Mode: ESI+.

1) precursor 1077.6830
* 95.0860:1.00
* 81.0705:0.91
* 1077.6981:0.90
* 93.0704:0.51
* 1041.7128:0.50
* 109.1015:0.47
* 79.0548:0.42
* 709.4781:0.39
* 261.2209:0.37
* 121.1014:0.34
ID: Losses from the precursor: HCl to 1041.7128. Low-mass fragments fit 121.1014 C9H13+, 109.1015 C8H13+, 95.0860 C7H11+, 93.0704 C7H9+, 81.0705 C6H9+, 79.0548 C6H7+. RT = 11.6 min

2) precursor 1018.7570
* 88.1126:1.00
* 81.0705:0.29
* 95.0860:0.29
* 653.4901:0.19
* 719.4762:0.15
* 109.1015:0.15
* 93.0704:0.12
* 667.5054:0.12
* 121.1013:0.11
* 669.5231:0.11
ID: Low-mass fragments fit 121.1013 C9H13+, 109.1015 C8H13+, 95.0860 C7H11+, 93.0704 C7H9+, 88.1126 C5H14N+, 81.0705 C6H9+. RT = 11.6 min

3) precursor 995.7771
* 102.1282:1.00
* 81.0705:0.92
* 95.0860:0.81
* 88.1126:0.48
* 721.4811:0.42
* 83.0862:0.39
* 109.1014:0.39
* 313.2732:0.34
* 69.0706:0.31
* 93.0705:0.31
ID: Low-mass fragments fit 109.1014 C8H13+, 102.1282 C6H16N+, 95.0860 C7H11+, 93.0705 C7H9+, 88.1126 C5H14N+, 83.0862 C6H11+, 81.0705 C6H9+, 69.0706 C5H9+. RT = 11.6 min

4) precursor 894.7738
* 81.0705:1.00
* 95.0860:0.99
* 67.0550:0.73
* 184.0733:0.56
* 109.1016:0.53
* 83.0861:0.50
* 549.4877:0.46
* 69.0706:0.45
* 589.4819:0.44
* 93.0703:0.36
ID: Low-mass fragments fit 109.1016 C8H13+, 95.0860 C7H11+, 93.0703 C7H9+, 83.0861 C6H11+, 81.0705 C6H9+, 69.0706 C5H9+, 67.0550 C5H7+. RT = 11.6 min

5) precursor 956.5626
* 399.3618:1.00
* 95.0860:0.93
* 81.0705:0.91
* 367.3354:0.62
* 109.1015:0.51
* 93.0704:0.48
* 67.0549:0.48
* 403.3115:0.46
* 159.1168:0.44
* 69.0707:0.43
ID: Low-mass fragments fit 159.1168 C12H15+, 109.1015 C8H13+, 95.0860 C7H11+, 93.0704 C7H9+, 81.0705 C6H9+, 69.0707 C5H9+, 67.0549 C5H7+. RT = 11.6 min

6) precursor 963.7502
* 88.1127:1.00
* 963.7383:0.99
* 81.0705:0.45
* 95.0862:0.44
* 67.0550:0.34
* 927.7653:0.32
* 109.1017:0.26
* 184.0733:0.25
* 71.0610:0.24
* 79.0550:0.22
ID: Low-mass fragments fit 109.1017 C8H13+, 95.0862 C7H11+, 88.1127 C5H14N+, 81.0705 C6H9+, 79.0550 C6H7+, 71.0610 C3H7N2+, 67.0550 C5H7+. RT = 11.6 min

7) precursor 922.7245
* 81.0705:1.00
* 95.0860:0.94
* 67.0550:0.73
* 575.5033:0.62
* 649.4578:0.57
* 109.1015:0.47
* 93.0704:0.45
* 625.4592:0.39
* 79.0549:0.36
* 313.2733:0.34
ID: Low-mass fragments fit 109.1015 C8H13+, 95.0860 C7H11+, 93.0704 C7H9+, 81.0705 C6H9+, 79.0549 C6H7+, 67.0550 C5H7+. RT = 11.6 min

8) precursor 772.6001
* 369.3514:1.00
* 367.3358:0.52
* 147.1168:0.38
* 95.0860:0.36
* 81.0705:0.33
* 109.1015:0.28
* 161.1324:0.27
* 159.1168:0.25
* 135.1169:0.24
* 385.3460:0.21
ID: Low-mass fragments fit 161.1324 C12H17+, 159.1168 C12H15+, 147.1168 C11H15+, 135.1169 C10H15+, 109.1015 C8H13+, 95.0860 C7H11+, 81.0705 C6H9+. RT = 11.6 min

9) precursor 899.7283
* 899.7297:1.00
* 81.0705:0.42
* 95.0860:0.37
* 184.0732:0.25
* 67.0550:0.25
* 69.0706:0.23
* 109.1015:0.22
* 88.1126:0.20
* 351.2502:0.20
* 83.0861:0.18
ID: Low-mass fragments fit 109.1015 C8H13+, 95.0860 C7H11+, 88.1126 C5H14N+, 83.0861 C6H11+, 81.0705 C6H9+, 69.0706 C5H9+, 67.0550 C5H7+. RT = 11.7 min

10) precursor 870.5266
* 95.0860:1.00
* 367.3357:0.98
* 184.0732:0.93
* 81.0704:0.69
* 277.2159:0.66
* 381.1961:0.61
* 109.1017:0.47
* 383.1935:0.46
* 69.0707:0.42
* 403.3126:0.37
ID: Low-mass fragments fit 109.1017 C8H13+, 95.0860 C7H11+, 81.0704 C6H9+, 69.0707 C5H9+. RT = 11.7 min

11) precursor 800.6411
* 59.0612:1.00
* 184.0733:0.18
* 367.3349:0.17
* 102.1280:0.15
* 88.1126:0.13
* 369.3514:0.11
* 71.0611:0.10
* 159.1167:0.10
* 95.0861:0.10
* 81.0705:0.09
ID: Low-mass fragments fit 159.1167 C12H15+, 102.1280 C6H16N+, 95.0861 C7H11+, 88.1126 C5H14N+, 81.0705 C6H9+, 71.0611 C3H7N2+, 59.0612 C2H7N2+. RT = 11.7 min

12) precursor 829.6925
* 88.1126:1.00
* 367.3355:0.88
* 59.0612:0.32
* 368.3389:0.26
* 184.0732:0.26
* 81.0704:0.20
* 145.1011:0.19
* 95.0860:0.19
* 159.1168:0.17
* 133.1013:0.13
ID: Tentatively the lipid HexCer 42:1;O3 (C48H93NO9, [M+H]+). The selected precursor is its M+1 isotope peak. RT = 11.7 min

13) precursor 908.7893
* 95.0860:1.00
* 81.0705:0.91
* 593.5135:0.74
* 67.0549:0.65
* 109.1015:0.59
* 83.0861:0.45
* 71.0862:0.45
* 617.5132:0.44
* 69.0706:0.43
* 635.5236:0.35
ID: Best ion formula, uncertain: C55H106NO8+. RT = 11.7 min.
Assigned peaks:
  m/z 67.0549 C5H7+
  m/z 69.0706 C5H9+
  m/z 71.0862 C5H11+
  m/z 81.0705 C6H9+
  m/z 83.0861 C6H11+
  m/z 95.0860 C7H11+
  m/z 109.1015 C8H13+
  m/z 593.5135 C37H69O5+
  m/z 635.5236 C39H71O6+

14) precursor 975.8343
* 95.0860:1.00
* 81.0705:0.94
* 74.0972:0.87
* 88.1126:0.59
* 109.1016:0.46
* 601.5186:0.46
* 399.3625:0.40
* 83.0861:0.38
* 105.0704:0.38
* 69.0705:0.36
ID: Low-mass fragments fit 109.1016 C8H13+, 105.0704 C8H9+, 95.0860 C7H11+, 88.1126 C5H14N+, 83.0861 C6H11+, 81.0705 C6H9+, 74.0972 C4H12N+, 69.0705 C5H9+. RT = 11.7 min

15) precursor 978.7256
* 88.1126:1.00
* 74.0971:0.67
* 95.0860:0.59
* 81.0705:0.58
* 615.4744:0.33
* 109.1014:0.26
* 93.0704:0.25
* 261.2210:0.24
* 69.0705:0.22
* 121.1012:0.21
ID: Low-mass fragments fit 121.1012 C9H13+, 109.1014 C8H13+, 95.0860 C7H11+, 93.0704 C7H9+, 88.1126 C5H14N+, 81.0705 C6H9+, 74.0971 C4H12N+, 69.0705 C5H9+. RT = 11.7 min

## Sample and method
Source: Homo sapiens
Preparation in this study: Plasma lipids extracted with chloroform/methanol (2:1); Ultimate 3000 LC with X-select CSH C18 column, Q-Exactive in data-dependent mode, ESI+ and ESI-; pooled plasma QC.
Material: plasma
Extract: chloroform/methanol (2:1)
Study: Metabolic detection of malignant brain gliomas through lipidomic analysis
Keywords: Malignant brain gliomas, Lipidomics
